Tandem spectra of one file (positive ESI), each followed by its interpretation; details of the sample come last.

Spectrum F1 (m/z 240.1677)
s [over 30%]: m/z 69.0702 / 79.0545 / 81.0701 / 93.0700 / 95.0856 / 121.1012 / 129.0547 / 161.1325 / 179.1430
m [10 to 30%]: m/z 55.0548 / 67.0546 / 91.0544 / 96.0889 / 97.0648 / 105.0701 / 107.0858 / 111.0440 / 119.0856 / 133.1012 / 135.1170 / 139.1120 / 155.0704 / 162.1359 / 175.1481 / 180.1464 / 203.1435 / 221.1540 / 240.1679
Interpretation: Ion formula C14H23O3+; adduct and structure open. What was isolated is the M+1 isotope of that ion. Retention time: 5.5 min.

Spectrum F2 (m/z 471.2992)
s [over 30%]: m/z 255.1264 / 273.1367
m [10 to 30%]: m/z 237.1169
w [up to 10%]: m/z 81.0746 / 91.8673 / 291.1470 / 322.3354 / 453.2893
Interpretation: Tentative formulas, best first: C25H44ClN2O4+ (75% of fragment height). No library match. Retention time: 5.0 min.

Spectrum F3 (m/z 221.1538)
s [over 30%]: m/z 105.0700 [C8H9+] / 119.0857 [C9H11+] / 161.1325 [C12H17+ (C2H4O2 lost)] / 203.1438 [C14H19O+ (H2O lost)] / 221.1541 [C14H21O2+ precursor]
m [10 to 30%]: m/z 67.0547 [C5H7+] / 69.0703 [C5H9+] / 71.0860 [C5H11+] / 79.0545 [C6H7+] / 81.0701 [C6H9+] / 90.9768 / 91.0544 [C7H7+] / 93.0699 [C7H9+] / 95.0856 [C7H11+] / 99.0804 [C6H11O+] / 107.0492 [C7H7O+] / 107.0855 [C8H11+] / 121.1011 [C9H13+] / 133.1014 [C10H13+ (C4H8O2 lost)] / 147.0806 [C10H11O+ (C4H10O lost)] / 147.1167 [C11H15+ (C3H6O2 lost)] / 151.0751 [C9H11O2+ (C5H10 lost)] / 159.1166 [C12H15+ (C2H6O2 lost)] / 160.1203 / 161.0960 [C11H13O+ (C3H8O lost)] / 175.1485 [C13H19+ (CH2O2 lost)] / 185.1322 [C14H17+ (2 H2O lost)]
w [up to 10%]: m/z 109.1011 [C8H13+]
Interpretation: Tentatively the lipid FA 14:3;O (C14H22O3, [M+H-H2O]+). Retention time: 4.7 min.

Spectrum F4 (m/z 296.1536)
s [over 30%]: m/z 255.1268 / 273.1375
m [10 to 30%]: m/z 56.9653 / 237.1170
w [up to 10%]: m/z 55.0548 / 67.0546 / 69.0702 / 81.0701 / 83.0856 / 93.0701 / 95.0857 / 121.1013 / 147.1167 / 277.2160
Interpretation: Low-mass fragments fit 147.1167 C11H15+, 95.0857 C7H11+, 93.0701 C7H9+, 83.0856 C6H11+, 81.0701 C6H9+, 69.0702 C5H9+, 55.0548 C4H7+. No formula scored well. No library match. Retention time: 5.0 min.

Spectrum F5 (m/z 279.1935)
s [over 30%]: m/z 279.1929 [C15H28NaO3+ precursor]
m [10 to 30%]: m/z 80.9481 / 81.0702 [C6H9+] / 95.0855 [C7H11+] / 109.1013 [C8H13+]
w [up to 10%]: m/z 50.9079 / 50.9370 / 67.0547 [C5H7+] / 69.0704 [C5H9+] / 91.8669 / 93.0699 [C7H9+] / 107.0859 [C8H11+] / 121.1011 [C9H13+] / 123.1168 [C9H15+] / 135.1165 [C10H15+] / 163.0727 [C8H12NaO2+] / 221.1147 [C11H18NaO3+ (C4H10 lost)] / 233.1066 / 261.2212
Interpretation: Tentative composition C15H28NaO3+. Retention time: 5.5 min.

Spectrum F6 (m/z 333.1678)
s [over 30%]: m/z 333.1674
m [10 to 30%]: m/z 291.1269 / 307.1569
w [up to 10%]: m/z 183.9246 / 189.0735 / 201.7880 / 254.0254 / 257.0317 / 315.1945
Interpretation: Ion formula C17H26NaO5+; adduct and structure open. This ion alone may not settle the call. Retention time: 5.1 min.

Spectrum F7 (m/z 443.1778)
s [over 30%]: m/z 86.0966 [C5H12N+] / 87.0555 [C3H7N2O+] / 188.0556 [C7H10NO5+] / 216.0505 [C8H10NO6+]
m [10 to 30%]: m/z 84.0446 [C4H6NO+] / 152.0344 [C7H6NO3+] / 170.0449 [C7H8NO4+] / 330.0936 [C12H16N3O8+]
w [up to 10%]: m/z 70.0654 [C4H8N+] / 72.0812 [C4H10N+] / 104.0342 [C3H6NO3+] / 120.0810 [C8H10N+] / 226.0815 [C9H12N3O4+] / 294.0720 [C12H12N3O6+]
Interpretation: Tentative composition C18H27N4O9+. Retention time: 3.7 min.

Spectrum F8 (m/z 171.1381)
s [over 30%]: m/z 73.0287 [C3H5O2+ (C7H14 lost)]
m [10 to 30%]: m/z 88.9526 / 142.1465 / 148.9770
w [up to 10%]: m/z 55.0184 [C3H3O+] / 55.0546 [C4H7+] / 58.0657 / 69.0703 [C5H9+] / 83.0858 [C6H11+ (C4H8O2 lost)] / 89.0709 / 100.1120 / 130.9665
Interpretation: Probably FA 10:1, C10H18O2, as [M+H]+. Retention time: 5.7 min.

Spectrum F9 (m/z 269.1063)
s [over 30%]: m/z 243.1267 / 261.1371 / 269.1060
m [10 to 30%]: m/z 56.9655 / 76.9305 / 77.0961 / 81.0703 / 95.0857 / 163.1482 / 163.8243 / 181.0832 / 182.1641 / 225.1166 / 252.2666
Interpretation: Mass differences fit CO2 to 225.1166. Low-mass fragments fit 95.0857 C7H11+, 81.0703 C6H9+. No formula scored well. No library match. Retention time: 5.2 min.

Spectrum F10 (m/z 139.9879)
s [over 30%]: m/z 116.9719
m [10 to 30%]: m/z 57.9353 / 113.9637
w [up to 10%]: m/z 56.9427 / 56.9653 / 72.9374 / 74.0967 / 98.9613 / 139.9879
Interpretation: Reads as inorganic or metal-containing ion. Retention time: 12.0 min.

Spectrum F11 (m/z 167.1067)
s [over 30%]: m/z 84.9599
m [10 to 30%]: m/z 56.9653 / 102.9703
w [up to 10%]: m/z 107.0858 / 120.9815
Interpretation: Tentative composition C10H15O2+. The call may need more than this one scan. Some main peaks are unassigned, so the spectrum may be mixed. Retention time: 5.0 min.

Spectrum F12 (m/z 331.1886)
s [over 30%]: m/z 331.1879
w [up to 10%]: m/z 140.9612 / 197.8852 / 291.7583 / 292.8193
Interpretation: Tentative composition C18H28NaO4+. Retention time: 4.5 min.

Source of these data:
Sample origin: Pseudomonas psychrophila
MS platform: Q Exactive
Preparation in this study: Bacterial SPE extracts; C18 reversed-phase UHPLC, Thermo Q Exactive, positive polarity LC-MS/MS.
Method: C18 RP, positive, Q Exactive
Title: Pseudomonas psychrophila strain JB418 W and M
